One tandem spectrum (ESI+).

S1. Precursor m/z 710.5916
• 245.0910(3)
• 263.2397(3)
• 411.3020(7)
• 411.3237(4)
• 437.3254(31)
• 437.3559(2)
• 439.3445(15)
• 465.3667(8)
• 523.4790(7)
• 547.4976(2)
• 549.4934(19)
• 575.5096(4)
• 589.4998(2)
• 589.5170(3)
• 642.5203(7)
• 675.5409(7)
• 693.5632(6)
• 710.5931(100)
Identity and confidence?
Best ion formula, uncertain: C42H80NO7+. This scan alone may not settle the call. Confidence 0.75. Observed at 7.7 min.
Fragment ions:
437.3254 C26H45O5+
439.3445 C26H47O5+
575.5096 C40H65NO+•
589.5170 C38H69O4+
642.5203 C41H70O5+•
710.5931 precursor

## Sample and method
Method: positive ion mode
Run type: pooled QC
Data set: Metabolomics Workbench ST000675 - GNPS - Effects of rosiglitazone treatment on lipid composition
Tags: Metabolomics Workbench, ST000675, MS analysis
Repository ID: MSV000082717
